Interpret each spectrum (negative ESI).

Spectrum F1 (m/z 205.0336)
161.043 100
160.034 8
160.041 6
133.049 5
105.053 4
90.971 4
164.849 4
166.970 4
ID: The ion is C10H6NO4-. What was isolated is the M+1 isotope of that ion. RT = 6.0 min Collision energy 35.

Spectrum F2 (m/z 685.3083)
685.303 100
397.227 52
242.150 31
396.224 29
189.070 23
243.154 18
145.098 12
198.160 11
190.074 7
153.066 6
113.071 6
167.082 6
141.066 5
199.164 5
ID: Ion C29H46N7O10S-, likely [M-H]- of C29H47N7O10S; structure open. Class: Polypeptides. What was isolated is the M+1 isotope of that ion. RT = 6.0 min Collision energy 35.

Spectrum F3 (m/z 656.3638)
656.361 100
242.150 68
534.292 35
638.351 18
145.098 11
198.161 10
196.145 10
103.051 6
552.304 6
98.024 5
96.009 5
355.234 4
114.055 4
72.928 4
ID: No confident formula. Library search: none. RT = 6.1 min Collision energy 35.

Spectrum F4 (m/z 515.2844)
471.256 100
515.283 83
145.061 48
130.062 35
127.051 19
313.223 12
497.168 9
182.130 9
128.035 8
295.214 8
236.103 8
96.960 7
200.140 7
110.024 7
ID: Ion C22H39N6O8-, likely [M-H]- of C22H40N6O8; structure open. Class: Carboxylic acids and derivatives. RT = 6.1 min Collision energy 35.
Fragment ions: 515.283 C22H39N6O8- precursor | 313.223 C15H29N4O3- | 236.103 C11H14N3O3- | 200.140 C9H18N3O2- | 182.130 C9H16N3O- | 145.061 C5H9N2O3- | 130.062 C4H8N3O2- | 128.035 C5H6NO3- | 127.051 C5H7N2O2- | 110.024 C5H4NO2-

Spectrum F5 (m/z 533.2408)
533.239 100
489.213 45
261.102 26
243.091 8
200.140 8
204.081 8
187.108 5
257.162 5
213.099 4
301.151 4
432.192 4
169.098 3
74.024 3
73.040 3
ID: Ranked ion formulas (unconfirmed): C29H33N4O6- (score 0.17, explains 100%). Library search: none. RT = 6.5 min Collision energy 35.

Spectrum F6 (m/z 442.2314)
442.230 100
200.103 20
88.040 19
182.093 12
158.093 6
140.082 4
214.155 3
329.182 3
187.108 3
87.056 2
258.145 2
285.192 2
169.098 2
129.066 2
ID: No confident formula. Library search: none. RT = 6.7 min Collision energy 35.

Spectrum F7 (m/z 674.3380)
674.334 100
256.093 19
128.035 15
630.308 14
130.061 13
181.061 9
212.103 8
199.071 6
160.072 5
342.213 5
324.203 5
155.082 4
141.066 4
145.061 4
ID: No confident formula. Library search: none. RT = 6.7 min Collision energy 35.

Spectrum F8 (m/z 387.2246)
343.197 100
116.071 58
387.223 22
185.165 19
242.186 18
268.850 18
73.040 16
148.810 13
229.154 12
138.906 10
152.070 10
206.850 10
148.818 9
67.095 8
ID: Ranked ion formulas (unconfirmed): C17H31N4O6- (score 0.13, explains 49%). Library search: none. RT = 6.9 min Collision energy 35.

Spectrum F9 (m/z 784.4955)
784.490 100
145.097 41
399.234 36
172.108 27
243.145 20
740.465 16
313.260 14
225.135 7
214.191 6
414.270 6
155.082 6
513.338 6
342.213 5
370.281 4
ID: No confident formula. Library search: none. RT = 7.1 min Collision energy 35.

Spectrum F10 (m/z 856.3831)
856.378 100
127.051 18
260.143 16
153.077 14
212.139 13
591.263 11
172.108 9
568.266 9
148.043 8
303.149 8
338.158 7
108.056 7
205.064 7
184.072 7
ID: No confident formula. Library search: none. RT = 7.2 min Collision energy 35.

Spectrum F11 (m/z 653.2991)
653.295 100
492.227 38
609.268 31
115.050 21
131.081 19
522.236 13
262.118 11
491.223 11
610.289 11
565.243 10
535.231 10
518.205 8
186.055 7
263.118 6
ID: Neutral losses: HNCO to 610.289. Ranked ion formulas (unconfirmed): C37H41N4O7- (score 0.11, explains 100%). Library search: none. RT = 7.3 min Collision energy 35.

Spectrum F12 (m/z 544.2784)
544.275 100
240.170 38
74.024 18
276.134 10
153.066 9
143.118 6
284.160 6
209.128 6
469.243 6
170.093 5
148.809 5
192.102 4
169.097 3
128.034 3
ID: Neutral losses: C2H5NO2 to 469.243. No confident formula. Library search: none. RT = 7.3 min Collision energy 35.

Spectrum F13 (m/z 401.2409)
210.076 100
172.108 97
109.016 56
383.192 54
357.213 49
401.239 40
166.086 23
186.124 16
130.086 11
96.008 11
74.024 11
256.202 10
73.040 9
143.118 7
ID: No confident formula. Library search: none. The spectrum may be mixed. RT = 7.3 min Collision energy 35.

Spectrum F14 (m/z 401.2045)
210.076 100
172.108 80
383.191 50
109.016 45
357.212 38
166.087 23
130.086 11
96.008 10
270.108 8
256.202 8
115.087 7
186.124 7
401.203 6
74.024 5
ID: Tentative composition C17H29N4O7-. RT = 7.3 min Collision energy 35.
Fragment ions: 401.203 C17H29N4O7- precursor | 383.191 C17H27N4O6- (loss of H2O) | 357.212 C16H29N4O5- (loss of CO2) | 270.108 C11H16N3O5- (loss of C6H13NO2) | 256.202 C13H26N3O2- (loss of C4H3NO5) | 210.076 C10H12NO4- (loss of C7H17N3O3) | 186.124 C8H16N3O2- | 172.108 C7H14N3O2- | 166.087 C9H12NO2- | 130.086 C6H12NO2- | 115.087 C5H11N2O- | 109.016 C5H3NO2-• | 96.008 C4H2NO2- | 74.024 C2H4NO2-

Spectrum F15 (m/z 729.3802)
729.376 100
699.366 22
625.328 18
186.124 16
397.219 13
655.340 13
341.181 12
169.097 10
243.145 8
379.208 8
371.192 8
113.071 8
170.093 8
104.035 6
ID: Neutral losses: CH2O to 699.366. No confident formula. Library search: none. RT = 7.4 min Collision energy 35.

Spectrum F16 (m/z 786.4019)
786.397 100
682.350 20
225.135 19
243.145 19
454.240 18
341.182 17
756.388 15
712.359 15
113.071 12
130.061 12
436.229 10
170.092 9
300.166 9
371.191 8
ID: Neutral losses: CH2O to 756.388. No confident formula. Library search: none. RT = 7.4 min Collision energy 35.

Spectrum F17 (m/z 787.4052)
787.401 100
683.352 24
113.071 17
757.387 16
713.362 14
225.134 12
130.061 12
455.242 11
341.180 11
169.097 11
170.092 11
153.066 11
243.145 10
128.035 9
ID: Neutral losses: CH2O to 757.387. No confident formula. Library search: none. RT = 7.5 min Collision energy 35.

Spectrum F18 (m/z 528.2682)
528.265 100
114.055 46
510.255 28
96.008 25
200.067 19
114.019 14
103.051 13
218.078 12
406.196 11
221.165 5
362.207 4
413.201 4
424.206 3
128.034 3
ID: Neutral losses: H2O to 510.255. No confident formula. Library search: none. RT = 7.5 min Collision energy 35.

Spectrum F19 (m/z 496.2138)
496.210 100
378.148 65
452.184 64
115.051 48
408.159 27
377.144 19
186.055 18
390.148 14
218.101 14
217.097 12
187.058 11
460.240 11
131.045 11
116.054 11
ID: No confident formula. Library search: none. RT = 7.5 min Collision energy 35.

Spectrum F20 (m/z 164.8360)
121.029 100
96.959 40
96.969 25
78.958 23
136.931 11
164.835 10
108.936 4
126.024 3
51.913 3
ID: Reads as inorganic or metal-containing ion. The spectrum may be mixed. RT = 7.6 min Collision energy 35.

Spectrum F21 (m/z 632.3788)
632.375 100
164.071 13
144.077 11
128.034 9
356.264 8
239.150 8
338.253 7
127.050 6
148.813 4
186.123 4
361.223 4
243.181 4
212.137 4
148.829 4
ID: No confident formula. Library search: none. RT = 7.7 min Collision energy 35.

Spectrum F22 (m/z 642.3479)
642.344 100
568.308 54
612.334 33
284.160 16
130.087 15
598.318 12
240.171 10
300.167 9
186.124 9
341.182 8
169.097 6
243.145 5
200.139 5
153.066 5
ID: Tentative composition C28H48N7O10-. RT = 7.8 min Collision energy 35.
Fragment ions: 642.344 C28H48N7O10- precursor | 612.334 C27H46N7O9- (loss of CH2O) | 598.318 C26H44N7O9- (loss of C2H4O) | 568.308 C25H42N7O8- (loss of C3H6O2) | 341.182 C15H25N4O5- | 300.167 C12H22N5O4- | 243.145 C10H19N4O3- | 240.171 C12H22N3O2- | 200.139 C9H18N3O2- | 186.124 C8H16N3O2- | 169.097 C8H13N2O2- | 153.066 C7H9N2O2- | 130.087 C6H12NO2-

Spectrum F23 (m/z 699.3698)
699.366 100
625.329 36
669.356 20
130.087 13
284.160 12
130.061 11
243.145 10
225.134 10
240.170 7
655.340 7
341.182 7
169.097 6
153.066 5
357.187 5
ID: Neutral losses: CH2O to 669.356. No confident formula. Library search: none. RT = 7.8 min Collision energy 35.

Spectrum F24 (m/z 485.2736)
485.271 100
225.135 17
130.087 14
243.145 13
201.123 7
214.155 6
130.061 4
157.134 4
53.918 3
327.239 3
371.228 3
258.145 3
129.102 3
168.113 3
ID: Tentative composition C21H37N6O7-. RT = 7.9 min Collision energy 35.
Possible structures for C21H38N6O7 [M-H]- (probability): 0.08 CCC(C)C(N)C(=O)NC(CC(N)=O)C(=O)NC(CCC(N)=O)C(=O)NC(C(=O)O)C(C)CC | 0.06 CCC(C)C(NC(=O)C(C)NC(=O)CNC(=O)C(NC(=O)C(C)N)C(C)C)C(=O)NCC(=O)O | 0.86 other
Fragment ions: 485.271 C21H37N6O7- precursor | 371.228 C17H31N4O5- (loss of C4H6N2O2) | 327.239 C16H31N4O3- (loss of C5H6N2O4) | 258.145 C11H20N3O4- | 243.145 C10H19N4O3- | 225.135 C10H17N4O2- | 214.155 C10H20N3O2- | 201.123 C9H17N2O3- | 168.113 C8H14N3O- | 157.134 C8H17N2O- | 130.087 C6H12NO2- | 130.061 C4H8N3O2- | 129.102 C6H13N2O-

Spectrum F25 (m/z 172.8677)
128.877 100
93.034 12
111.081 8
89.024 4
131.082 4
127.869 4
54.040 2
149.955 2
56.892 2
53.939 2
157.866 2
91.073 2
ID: Reads as inorganic or metal-containing ion. The spectrum may be mixed. RT = 8.1 min Collision energy 35.

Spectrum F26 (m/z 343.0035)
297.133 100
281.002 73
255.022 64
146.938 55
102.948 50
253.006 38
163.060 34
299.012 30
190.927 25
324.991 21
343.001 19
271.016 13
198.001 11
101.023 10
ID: Tentative composition C15H7N2O6S-. The spectrum may be mixed. RT = 8.2 min Collision energy 35.

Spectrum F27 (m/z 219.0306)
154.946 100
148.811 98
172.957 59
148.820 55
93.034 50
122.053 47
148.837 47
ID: Reads as inorganic or metal-containing ion. RT = 8.3 min Collision energy 35.

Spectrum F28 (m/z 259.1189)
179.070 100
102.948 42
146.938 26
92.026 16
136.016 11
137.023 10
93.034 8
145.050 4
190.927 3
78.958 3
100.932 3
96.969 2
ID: Ion C12H19O6-, likely [M-H]- of C12H20O6; structure open. The spectrum may be mixed. RT = 8.5 min Collision energy 35.
Fragment ions: 179.070 C10H11O3- (loss of C2H8O3) | 137.023 C7H5O3- (loss of C5H14O3) | 136.016 C7H4O3-• | 93.034 C6H5O- (loss of C6H14O5) | 92.026 C6H4O-•

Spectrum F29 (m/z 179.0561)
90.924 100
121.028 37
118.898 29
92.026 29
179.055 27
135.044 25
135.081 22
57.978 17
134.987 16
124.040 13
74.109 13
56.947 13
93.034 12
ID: Tentative composition C6H11O6-. This scan alone may not settle the call. Some main peaks are unassigned, so the spectrum may be mixed. The spectrum may be mixed. RT = 8.6 min Collision energy 35.

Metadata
Organism: Homo sapiens
Instrument: Thermo Fusion Tribrid Orbitrap
This injection: clinical group: non-IBD control; material: colon biopsy; treatment: none (non-IBD control); factor: Control; sample source: Biopsy; chromatography: Reversed phase; ACQUITY UPLC CSH C18 (100 x 1 mm, 1.7 um)
Dataset: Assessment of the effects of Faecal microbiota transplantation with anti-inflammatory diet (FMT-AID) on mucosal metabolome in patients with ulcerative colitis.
